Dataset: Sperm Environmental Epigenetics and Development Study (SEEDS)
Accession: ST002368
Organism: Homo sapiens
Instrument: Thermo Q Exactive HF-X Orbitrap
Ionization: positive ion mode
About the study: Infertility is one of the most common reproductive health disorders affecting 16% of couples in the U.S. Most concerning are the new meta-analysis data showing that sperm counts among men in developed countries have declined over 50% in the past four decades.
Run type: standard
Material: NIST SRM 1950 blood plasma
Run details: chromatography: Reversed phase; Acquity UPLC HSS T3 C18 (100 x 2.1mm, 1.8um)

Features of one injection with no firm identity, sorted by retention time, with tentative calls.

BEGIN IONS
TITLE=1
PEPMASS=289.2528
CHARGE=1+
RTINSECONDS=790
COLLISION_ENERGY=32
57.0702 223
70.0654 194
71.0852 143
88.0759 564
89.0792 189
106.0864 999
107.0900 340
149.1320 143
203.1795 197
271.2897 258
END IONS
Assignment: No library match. No formula scored well. By mass alone: 88.0759 C4H10NO+, 71.0852 C5H11+, 70.0654 C4H8N+, 57.0702 C4H9+. Commonly read as 70.0654 (proline immonium), though other structures fit. The spectrum may be mixed.

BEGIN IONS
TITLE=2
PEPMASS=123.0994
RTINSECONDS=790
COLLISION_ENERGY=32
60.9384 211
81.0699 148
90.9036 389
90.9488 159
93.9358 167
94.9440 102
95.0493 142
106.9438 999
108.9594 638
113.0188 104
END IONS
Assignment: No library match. No formula scored well. The spectrum may be mixed.

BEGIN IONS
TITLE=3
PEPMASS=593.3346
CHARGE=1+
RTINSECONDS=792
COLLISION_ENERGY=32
124.0756 93 C7H10NO+
180.1021 999 C10H14NO2+
303.1699 604 C17H23N2O3+
343.1657 112 C19H23N2O4+
344.1703 168 C14H24N4O6+•
468.2508 82 C26H34N3O5+
593.3431 64
END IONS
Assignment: [M+H]+ of C33H44N4O6; best candidate, uncertain: Urobilinogen, CCC1=C(C)C(Cc2[nH]c(Cc3[nH]c(CC4NC(=O)C(C)=C4CC)c(C)c3CCC(=O)O)c(CCC(=O)O)c2C)NC1=O.
Structure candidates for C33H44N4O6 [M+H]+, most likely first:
  Urobilinogen, CCC1=C(C)C(Cc2[nH]c(Cc3[nH]c(CC4NC(=O)C(C)=C4CC)c(C)c3CCC(=O)O)c(CCC(=O)O)c2C)NC1=O: 70%
  CCC1=C(C)C(Cc2[nH]c(Cc3[nH]c(CC4NC(=O)C(CC)=C4C)c(C)c3CCC(=O)O)c(CCC(=O)O)c2C)NC1=O: 6%
  none of these: 24%

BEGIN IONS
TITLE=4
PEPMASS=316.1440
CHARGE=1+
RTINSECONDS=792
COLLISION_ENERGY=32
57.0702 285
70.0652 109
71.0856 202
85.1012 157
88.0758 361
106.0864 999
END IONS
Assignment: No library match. No formula scored well. By mass alone: 106.0864 C4H12NO2+, 88.0758 C4H10NO+, 85.1012 C6H13+, 71.0856 C5H11+, 70.0652 C4H8N+, 57.0702 C4H9+. The spectrum may be mixed.

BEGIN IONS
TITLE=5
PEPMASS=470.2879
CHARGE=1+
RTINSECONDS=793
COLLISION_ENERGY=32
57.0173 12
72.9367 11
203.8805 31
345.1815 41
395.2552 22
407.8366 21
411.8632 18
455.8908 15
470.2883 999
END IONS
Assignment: Ion formula C26H41NNaO5+; adduct and structure open. This ion alone may not settle the call.

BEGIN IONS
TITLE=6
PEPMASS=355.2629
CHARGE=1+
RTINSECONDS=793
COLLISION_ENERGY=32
81.0706 51 C6H9+
119.0852 45 C9H11+
145.1020 144 C11H13+
149.1339 44
159.1182 76
199.1489 69 C15H19+
213.1638 83 C16H21+
309.2571 135 C23H33+ loss of CH2O2
337.2549 64
355.2654 999 C24H35O2+ (precursor)
END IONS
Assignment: [M+H-2H2O]+ of C24H38O4; a weak lead is 12-Ketolithocholic acid, CC(CCC(=O)O)C1CCC2C3CCC4CC(O)CCC4(C)C3CC(=O)C12C or something close to it. This scan alone may not settle the call.
Structure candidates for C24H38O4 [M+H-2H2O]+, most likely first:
  12-Ketolithocholic acid, CC(CCC(=O)O)C1CCC2C3CCC4CC(O)CCC4(C)C3CC(=O)C12C: 34%
  7alpha-hydroxy-3-oxo-5beta-cholan-24-oate, CC(CCC(=O)O)C1CCC2C3C(O)CC4CC(=O)CCC4(C)C3CCC12C: 7%
  none of these: 59%

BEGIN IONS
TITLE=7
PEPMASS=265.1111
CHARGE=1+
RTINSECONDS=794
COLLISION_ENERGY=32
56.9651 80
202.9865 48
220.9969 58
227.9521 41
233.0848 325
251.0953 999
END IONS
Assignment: Probably not a sample metabolite as such: calcium adduct ion, CaC13H21O3+.

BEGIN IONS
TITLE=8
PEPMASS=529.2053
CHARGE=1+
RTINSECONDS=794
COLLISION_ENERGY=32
307.1650 198
353.1727 655 C20H26NaO4+
483.1939 41
529.2042 999 C26H34NaO10+ (precursor)
END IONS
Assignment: Best ion formula, uncertain: C26H34NaO10+. This scan alone may not settle the call.
